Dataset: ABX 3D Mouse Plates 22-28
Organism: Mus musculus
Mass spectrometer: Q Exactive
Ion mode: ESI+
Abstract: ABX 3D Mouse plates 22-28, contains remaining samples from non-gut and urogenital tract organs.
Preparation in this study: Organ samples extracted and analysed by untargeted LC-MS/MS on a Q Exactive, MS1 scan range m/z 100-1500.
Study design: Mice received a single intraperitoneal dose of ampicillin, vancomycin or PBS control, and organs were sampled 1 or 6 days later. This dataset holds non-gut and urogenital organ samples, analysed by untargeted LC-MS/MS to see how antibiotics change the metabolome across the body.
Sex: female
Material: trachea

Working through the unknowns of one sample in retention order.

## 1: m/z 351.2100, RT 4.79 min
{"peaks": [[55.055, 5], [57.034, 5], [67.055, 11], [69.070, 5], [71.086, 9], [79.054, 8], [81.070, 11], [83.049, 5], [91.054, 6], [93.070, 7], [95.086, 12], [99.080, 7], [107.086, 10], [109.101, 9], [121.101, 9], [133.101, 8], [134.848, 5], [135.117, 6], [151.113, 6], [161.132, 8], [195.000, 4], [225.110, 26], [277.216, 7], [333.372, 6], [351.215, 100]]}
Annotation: Small ions: 161.132 C12H17+, 135.117 C10H15+, 133.101 C10H13+, 121.101 C9H13+, 109.101 C8H13+, 107.086 C8H11+, 99.080 C6H11O+, 95.086 C7H11+, 93.070 C7H9+, 91.054 C7H7+, 83.049 C5H7O+, 81.070 C6H9+, 79.054 C6H7+, 71.086 C5H11+, 69.070 C5H9+, 67.055 C5H7+, 57.034 C3H5O+, 55.055 C4H7+. Possible markers: 91.054 (benzyl or tropylium).

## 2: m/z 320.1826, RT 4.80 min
{"peaks": [[62.995, 2], [67.054, 3, "C5H7+"], [69.070, 13, "C5H9+"], [79.054, 4, "C6H7+"], [93.070, 4, "C7H9+"], [95.086, 4, "C7H11+"], [97.065, 5, "C6H9O+"], [115.075, 15, "C6H11O2+"], [119.086, 2, "C9H11+"], [121.065, 4, "C8H9O+"], [129.070, 3, "C10H9+"], [135.079, 2, "C7H12NaO+"], [143.085, 3, "C11H11+"], [231.191, 3], [298.085, 2], [301.216, 5], [320.183, 100, "precursor"]]}
Annotation: Ion formula probably C16H27NNaO4+. This scan alone may not settle the call. (p = 0.69)

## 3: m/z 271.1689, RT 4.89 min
{"peaks": [[81.070, 7, "C6H9+"], [84.960, 10], [105.034, 9, "C7H5O+"], [159.081, 100, "C11H11O+"], [166.190, 5], [173.096, 9, "C12H13O+"], [174.900, 6], [192.911, 6], [230.893, 17], [240.257, 4], [248.123, 11], [248.903, 7], [253.160, 5], [271.169, 24, "precursor"]]}
Annotation: The ion is C18H23O2+. This scan alone may not settle the call. (p = 0.97).
Ranked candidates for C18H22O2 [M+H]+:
  CC12CC=C3c4ccc(O)cc4CCC3C1CCC2O 0.19
  CC12CCC3c4ccc(O)cc4CCC3C1CC1OC12 0.05
  not listed 0.76

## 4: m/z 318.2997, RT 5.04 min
{"peaks": [[69.990, 4], [88.076, 5, "C4H10NO+"], [93.070, 6, "C7H9+"], [95.086, 6, "C7H11+"], [107.085, 5, "C8H11+"], [117.960, 7], [135.081, 6], [256.263, 29, "C16H34NO+"], [273.221, 6], [287.163, 11], [318.300, 100, "precursor"]]}
Annotation: Ion formula probably C18H40NO3+. (p = 0.83)

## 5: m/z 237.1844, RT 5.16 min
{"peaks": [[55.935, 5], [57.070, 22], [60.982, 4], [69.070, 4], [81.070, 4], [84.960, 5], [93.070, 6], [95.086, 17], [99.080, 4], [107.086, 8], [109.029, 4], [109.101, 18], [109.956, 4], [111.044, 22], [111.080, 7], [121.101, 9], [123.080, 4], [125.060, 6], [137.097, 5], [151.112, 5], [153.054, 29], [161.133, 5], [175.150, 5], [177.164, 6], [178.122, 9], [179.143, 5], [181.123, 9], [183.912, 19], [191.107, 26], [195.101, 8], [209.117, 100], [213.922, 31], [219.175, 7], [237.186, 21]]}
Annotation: Ion C15H25O2+, likely [M+H]+ of C15H24O2; structure open. Much of the strong signal is not assigned to this ion.

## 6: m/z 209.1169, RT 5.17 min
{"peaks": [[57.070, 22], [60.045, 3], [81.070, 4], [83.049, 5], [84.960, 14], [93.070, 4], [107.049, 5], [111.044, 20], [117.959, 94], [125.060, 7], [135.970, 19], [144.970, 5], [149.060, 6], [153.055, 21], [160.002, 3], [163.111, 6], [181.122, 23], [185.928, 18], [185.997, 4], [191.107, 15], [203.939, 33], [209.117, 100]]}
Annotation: Ion formula probably C12H17O3+.

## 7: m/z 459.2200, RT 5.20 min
{"peaks": [[60.983, 3], [91.054, 8, "C7H7+ benzyl/tropylium"], [117.070, 24, "C9H9+"], [129.070, 19, "C10H9+"], [131.086, 100, "C10H11+"], [145.101, 49, "C11H13+"], [155.084, 6], [159.117, 37, "C12H15+"], [173.096, 38, "C12H13O+"], [219.138, 28, "C14H19O2+"]]}
Annotation: [M+H]+ of C26H34O5S, probably pobilukast, O=C(O)CCSC(c1ccccc1CCCCCCCCc1ccccc1)C(O)C(=O)O. (p = 0.78).
Ranked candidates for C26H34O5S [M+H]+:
  pobilukast, O=C(O)CCSC(c1ccccc1CCCCCCCCc1ccccc1)C(O)C(=O)O 0.78
  not listed 0.22

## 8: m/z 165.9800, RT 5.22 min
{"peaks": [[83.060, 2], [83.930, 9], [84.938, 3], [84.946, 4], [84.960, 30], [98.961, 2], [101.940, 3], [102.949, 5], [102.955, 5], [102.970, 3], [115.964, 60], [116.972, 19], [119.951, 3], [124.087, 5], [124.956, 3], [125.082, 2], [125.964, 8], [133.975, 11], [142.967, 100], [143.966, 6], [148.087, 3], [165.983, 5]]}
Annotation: Reads as inorganic or metal-containing ion. (p = 0.80)

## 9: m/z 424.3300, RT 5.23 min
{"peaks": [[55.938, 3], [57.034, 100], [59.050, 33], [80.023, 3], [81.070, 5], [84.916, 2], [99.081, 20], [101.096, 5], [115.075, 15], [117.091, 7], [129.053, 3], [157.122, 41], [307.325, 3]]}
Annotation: Small ions: 157.122 C9H17O2+, 117.091 C6H13O2+, 115.075 C6H11O2+, 99.081 C6H11O+, 81.070 C6H9+, 59.050 C3H7O+, 57.034 C3H5O+.

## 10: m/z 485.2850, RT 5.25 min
{"peaks": [[60.017, 2], [95.086, 19, "C7H11+"], [97.065, 4, "C6H9O+"], [105.070, 3], [107.086, 3], [109.065, 27, "C7H9O+"], [119.085, 3], [123.080, 14, "C8H11O+"], [137.096, 5, "C9H13O+"], [139.075, 34, "C8H11O2+"], [145.101, 11, "C11H13+"], [146.108, 2], [148.920, 2], [187.148, 15, "C14H19+"], [188.143, 20, "C13H18N+"], [202.158, 9, "C14H20N+"], [204.175, 14, "C14H22N+"], [228.175, 29, "C16H22N+"], [246.185, 100, "C16H24NO+"], [247.189, 4], [264.194, 3], [288.195, 18, "C18H26NO2+"], [289.199, 3], [306.205, 36, "C18H28NO3+"], [307.208, 3], [348.218, 18, "C20H30NO4+"], [408.237, 18, "C22H34NO6+"], [458.952, 3]]}
Annotation: Ion C24H41N2O8+, likely [M+NH4]+ of C24H37NO8; structure open. (p = 0.78)

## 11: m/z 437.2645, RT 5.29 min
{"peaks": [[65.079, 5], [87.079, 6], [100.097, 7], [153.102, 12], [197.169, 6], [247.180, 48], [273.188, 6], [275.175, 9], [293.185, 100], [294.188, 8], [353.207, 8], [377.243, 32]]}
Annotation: Precursor loses C2H4O2 to 377.243. Small ions: 153.102 C8H13N2O+. Formula candidates: C23H37N2O6+, score 0.38.

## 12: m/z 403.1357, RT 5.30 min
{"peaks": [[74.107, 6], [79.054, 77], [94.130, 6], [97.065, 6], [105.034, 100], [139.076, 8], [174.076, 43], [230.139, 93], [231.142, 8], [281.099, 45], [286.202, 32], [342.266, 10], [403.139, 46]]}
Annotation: Small ions: 139.076 C8H11O2+, 97.065 C6H9O+, 79.054 C6H7+.

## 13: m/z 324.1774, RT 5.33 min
{"peaks": [[62.027, 1], [67.054, 2, "C5H7+"], [72.007, 2, "C2H2NO2+"], [79.054, 3, "C6H7+"], [81.070, 18, "C6H9+"], [95.085, 2, "C7H11+"], [107.049, 2, "C7H7O+"], [107.085, 2, "C8H11+"], [109.065, 24, "C7H9O+"], [110.068, 4], [117.069, 2], [119.085, 2, "C9H11+"], [121.101, 2, "C9H13+"], [135.117, 2, "C10H15+"], [137.096, 2, "C9H13O+"], [159.044, 2, "C10H7O2+"], [163.113, 2, "C11H15O+"], [172.168, 2], [177.127, 2, "C12H17O+"], [187.112, 2, "C13H15O+"], [203.888, 2], [305.210, 3], [324.178, 100, "precursor"]]}
Annotation: Ion C15H27NNaO5+, likely [M+Na]+ of C15H27NO5; structure open. Another ion of the same compound would help confirm this. (p = 0.82)

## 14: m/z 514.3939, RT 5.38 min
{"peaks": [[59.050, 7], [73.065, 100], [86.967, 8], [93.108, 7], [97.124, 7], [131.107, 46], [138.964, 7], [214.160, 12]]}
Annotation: Small ions: 131.107 C7H15O2+, 73.065 C4H9O+, 59.050 C3H7O+.

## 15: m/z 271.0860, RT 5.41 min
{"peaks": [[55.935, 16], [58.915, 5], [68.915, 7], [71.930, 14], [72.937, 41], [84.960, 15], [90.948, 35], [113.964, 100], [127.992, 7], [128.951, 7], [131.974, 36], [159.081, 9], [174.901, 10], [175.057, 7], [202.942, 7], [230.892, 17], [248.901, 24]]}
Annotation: Reads as inorganic or metal-containing ion. (p = 0.80)

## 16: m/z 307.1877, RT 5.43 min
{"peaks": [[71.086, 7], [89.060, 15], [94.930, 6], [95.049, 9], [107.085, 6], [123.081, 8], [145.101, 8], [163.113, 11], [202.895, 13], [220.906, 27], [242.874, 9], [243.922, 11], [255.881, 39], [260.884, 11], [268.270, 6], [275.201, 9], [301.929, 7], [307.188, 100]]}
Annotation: Ion formula probably C16H28NaO4+. This spectrum alone may not be enough to confirm it.
